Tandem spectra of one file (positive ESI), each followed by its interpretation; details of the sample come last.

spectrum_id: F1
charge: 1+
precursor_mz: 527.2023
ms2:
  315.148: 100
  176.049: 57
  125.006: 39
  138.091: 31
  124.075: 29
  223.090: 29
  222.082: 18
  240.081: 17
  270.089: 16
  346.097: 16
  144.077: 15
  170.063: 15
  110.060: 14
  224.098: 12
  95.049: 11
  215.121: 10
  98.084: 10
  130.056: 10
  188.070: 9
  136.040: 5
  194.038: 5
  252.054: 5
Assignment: Small ions: 138.091 C8H12NO+, 110.060 C6H8NO+, 95.049 C6H7O+. No confident formula. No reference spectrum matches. Eluted at 0.7 min.

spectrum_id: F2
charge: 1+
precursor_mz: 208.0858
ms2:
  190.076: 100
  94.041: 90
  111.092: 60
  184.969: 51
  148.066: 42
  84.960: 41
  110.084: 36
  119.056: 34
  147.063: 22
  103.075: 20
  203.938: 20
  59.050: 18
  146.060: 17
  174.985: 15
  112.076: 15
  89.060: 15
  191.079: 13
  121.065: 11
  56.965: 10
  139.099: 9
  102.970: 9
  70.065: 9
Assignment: Losses from the precursor: H2O to 190.076. Small ions: 112.076 C6H10NO+, 111.092 C6H11N2+, 103.075 C5H11O2+, 89.060 C4H9O2+, 70.065 C4H8N+, 59.050 C3H7O+. No confident formula. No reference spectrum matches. Eluted at 1.0 min.

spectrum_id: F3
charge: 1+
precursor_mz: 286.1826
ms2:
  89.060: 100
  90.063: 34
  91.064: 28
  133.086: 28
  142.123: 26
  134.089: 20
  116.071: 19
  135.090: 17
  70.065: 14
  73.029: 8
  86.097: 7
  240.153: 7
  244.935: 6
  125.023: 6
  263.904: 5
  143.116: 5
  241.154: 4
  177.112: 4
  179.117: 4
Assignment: Small ions: 142.123 C8H16NO+, 116.071 C5H10NO2+, 89.060 C4H9O2+, 86.097 C5H12N+, 73.029 C3H5O2+, 70.065 C4H8N+. No confident formula. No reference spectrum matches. Eluted at 1.6 min.

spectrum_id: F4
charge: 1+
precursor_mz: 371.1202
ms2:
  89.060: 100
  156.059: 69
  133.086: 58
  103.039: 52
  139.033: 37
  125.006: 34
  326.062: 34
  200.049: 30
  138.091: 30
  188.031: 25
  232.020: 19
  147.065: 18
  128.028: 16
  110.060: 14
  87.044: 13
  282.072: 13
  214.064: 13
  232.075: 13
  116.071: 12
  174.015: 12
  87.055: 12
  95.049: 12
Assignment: Ion formula probably C17H20N2NaO6+. Another ion of the same compound would help confirm this. (p = 0.60). Eluted at 1.7 min.
Peaks: 87.044: C4H7O2+; 87.055: C3H7N2O+; 89.060: C4H9O2+; 95.049: C6H7O+; 103.039: C4H7O3+; 110.060: C6H8NO+; 116.071: C5H10NO2+; 138.091: C8H12NO+; 147.065: C6H11O4+; 174.015: C7H5NNaO3+; 188.031: C8H7NNaO3+; 232.020: C9H7NNaO5+; 232.075: C16H10NO+; 326.062: C15H13NNaO6+ (C2H7N lost)

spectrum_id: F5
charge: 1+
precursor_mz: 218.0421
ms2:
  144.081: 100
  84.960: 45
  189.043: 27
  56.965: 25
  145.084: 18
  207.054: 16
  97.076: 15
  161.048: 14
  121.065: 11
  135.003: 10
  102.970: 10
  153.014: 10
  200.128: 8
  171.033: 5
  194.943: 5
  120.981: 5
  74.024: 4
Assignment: Ion formula probably C9H9NNaO4+. Another ion of the same compound would help confirm this. Much of the strong signal is not assigned to this ion. Eluted at 1.8 min.

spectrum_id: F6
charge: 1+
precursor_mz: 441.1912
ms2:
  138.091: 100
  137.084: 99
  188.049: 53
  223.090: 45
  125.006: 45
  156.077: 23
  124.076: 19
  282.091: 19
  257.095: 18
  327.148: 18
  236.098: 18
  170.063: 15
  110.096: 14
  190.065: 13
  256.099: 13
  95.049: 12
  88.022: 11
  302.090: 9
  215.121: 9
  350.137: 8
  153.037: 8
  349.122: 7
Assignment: Small ions: 156.077 C6H10N3O2+, 138.091 C8H12NO+, 124.076 C7H10NO+, 110.096 C7H12N+, 95.049 C6H7O+. Tentative formulas, best first: C18H29N6O5S+ 0.16. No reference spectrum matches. Eluted at 1.8 min.

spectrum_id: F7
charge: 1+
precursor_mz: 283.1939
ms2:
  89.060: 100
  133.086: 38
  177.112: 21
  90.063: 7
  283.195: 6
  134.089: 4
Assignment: Tentatively 18-Crown-6, C1COCCOCCOCCOCCOCCO1 (C12H24O6, [M+NH4]+). The selected precursor is its M+1 isotope peak. (p = 0.56). Eluted at 2.3 min.

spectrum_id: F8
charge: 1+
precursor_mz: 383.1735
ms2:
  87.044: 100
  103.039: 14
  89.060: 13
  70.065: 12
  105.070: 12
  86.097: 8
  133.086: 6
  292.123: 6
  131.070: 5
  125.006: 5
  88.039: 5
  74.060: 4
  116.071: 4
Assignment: Small ions: 131.070 C6H11O3+, 105.070 C8H9+, 103.039 C4H7O3+, 89.060 C4H9O2+, 87.044 C4H7O2+, 86.097 C5H12N+, 70.065 C4H8N+. No confident formula. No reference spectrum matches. Eluted at 2.9 min.

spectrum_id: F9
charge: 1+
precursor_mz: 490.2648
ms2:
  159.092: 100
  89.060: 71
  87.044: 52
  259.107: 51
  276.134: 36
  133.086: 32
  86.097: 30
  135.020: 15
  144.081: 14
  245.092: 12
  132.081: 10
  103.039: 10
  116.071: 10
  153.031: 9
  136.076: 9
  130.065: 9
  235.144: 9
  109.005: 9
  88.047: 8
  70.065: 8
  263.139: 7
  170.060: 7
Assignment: Ion formula probably C24H36N5O6+. (p = 0.59). Eluted at 3.1 min.
Peaks: 70.065: C4H8N+; 86.097: C5H12N+; 87.044: C4H7O2+; 103.039: C4H7O3+; 116.071: C5H10NO2+; 130.065: C9H8N+; 132.081: C9H10N+; 136.076: C8H10NO+; 144.081: C10H10N+; 159.092: C10H11N2+; 170.060: C11H8NO+; 235.144: C13H19N2O2+; 245.092: C13H13N2O3+; 259.107: C14H15N2O3+; 263.139: C14H19N2O3+; 276.134: C14H18N3O3+

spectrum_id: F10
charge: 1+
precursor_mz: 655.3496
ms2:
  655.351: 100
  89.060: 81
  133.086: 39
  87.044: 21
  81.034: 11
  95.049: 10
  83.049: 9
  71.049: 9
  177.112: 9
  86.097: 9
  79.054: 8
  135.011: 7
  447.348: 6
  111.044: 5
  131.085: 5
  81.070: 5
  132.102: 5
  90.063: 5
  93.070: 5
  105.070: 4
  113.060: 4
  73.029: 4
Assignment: Small ions: 132.102 C6H14NO2+, 131.085 C10H11+, 113.060 C6H9O2+, 111.044 C6H7O2+, 105.070 C8H9+, 95.049 C6H7O+, 93.070 C7H9+, 89.060 C4H9O2+, 87.044 C4H7O2+, 86.097 C5H12N+, 83.049 C5H7O+, 81.070 C6H9+, 81.034 C5H5O+, 79.054 C6H7+, 73.029 C3H5O2+, 71.049 C4H7O+. No confident formula. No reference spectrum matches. Eluted at 3.5 min.

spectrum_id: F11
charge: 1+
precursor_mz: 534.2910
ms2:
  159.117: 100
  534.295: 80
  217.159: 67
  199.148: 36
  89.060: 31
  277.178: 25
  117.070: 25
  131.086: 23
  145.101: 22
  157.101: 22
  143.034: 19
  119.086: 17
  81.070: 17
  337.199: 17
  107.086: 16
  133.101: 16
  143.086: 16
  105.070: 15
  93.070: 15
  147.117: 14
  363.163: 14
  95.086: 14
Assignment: Tentative formulas, best first: C25H44NO11+ 0.85. If C25H44NO11+: peaks explained: 363.163 C16H27O9+, 337.199 C19H29O5+, 217.159 C15H21O+, 199.148 C15H19+, 159.117 C12H15+, 157.101 C12H13+, 147.117 C11H15+, 145.101 C11H13+, 143.086 C11H11+, 143.034 C6H7O4+, 131.086 C10H11+, 119.086 C9H11+, 117.070 C9H9+, 107.086 C8H11+, 105.070 C8H9+, 95.086 C7H11+, 93.070 C7H9+, 89.060 C4H9O2+, 81.070 C6H9+. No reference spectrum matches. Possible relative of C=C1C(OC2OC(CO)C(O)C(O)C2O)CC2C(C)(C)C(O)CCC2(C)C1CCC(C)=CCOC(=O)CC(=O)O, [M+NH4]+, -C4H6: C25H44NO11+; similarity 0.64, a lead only. Eluted at 5.3 min.

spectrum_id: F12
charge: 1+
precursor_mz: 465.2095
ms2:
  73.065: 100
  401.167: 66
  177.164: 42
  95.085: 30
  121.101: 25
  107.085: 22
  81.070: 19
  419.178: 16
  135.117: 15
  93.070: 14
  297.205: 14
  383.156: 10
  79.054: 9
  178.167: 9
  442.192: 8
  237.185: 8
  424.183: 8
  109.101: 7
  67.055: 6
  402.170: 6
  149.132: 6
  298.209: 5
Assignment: Small ions: 149.132 C11H17+, 135.117 C10H15+, 121.101 C9H13+, 109.101 C8H13+, 107.085 C8H11+, 95.085 C7H11+, 93.070 C7H9+, 81.070 C6H9+, 79.054 C6H7+, 73.065 C4H9O+, 67.055 C5H7+. Tentative formulas, best first: C19H33N2O11+ 0.12. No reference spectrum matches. Eluted at 6.0 min.

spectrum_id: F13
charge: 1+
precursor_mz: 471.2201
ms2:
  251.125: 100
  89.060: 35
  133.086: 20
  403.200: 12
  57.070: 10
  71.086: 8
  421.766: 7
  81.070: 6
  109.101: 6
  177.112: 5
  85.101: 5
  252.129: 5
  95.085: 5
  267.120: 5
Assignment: Small ions: 109.101 C8H13+, 89.060 C4H9O2+, 85.101 C6H13+, 81.070 C6H9+, 71.086 C5H11+, 57.070 C4H9+. Tentative formulas, best first: C21H36NaO10+ 0.18. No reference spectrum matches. Eluted at 6.1 min.

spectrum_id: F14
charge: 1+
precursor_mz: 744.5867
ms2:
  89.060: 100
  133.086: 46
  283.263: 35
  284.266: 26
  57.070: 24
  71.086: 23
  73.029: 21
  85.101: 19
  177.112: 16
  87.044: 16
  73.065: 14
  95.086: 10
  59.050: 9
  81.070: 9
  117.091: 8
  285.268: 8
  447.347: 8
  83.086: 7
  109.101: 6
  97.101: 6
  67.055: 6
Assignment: [M+NH4]+ of C38H78O12; probably CCCCCCCCCCCCCCCCOCCOCCOCCOCCOCCOCCOCCOCCOCCOCCOCCO or a near isomer. (p = 0.73). Eluted at 8.3 min.
Peaks: 57.070: C4H9+; 59.050: C3H7O+; 67.055: C5H7+; 71.086: C5H11+; 73.029: C3H5O2+; 73.065: C4H9O+; 81.070: C6H9+; 83.086: C6H11+; 85.101: C6H13+; 87.044: C4H7O2+; 89.060: C4H9O2+; 95.086: C7H11+; 97.101: C7H13+; 109.101: C8H13+; 117.091: C6H13O2+; 177.112: C8H17O4+; 283.263: C18H35O2+
Structure candidates for C38H78O12 [M+NH4]+, most likely first: 0.73 CCCCCCCCCCCCCCCCOCCOCCOCCOCCOCCOCCOCCOCCOCCOCCOCCO; 0.27 other

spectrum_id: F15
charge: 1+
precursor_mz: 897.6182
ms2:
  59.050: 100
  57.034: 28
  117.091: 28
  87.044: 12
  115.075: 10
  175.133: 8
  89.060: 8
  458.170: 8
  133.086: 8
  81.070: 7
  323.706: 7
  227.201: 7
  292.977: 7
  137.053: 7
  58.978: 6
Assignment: Small ions: 89.060 C4H9O2+, 87.044 C4H7O2+, 81.070 C6H9+, 59.050 C3H7O+, 57.034 C3H5O+. No confident formula. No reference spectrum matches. Eluted at 9.3 min.

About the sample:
Organism or sample type: Homo sapiens
Mass spectrometer: Q Exactive
Study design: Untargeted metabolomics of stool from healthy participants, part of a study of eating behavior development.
This injection: extract: ethanol-water (9:1); method: C18 RP-UHPLC, Q Exactive, positive mode; material: stool; clinical group: healthy
Project: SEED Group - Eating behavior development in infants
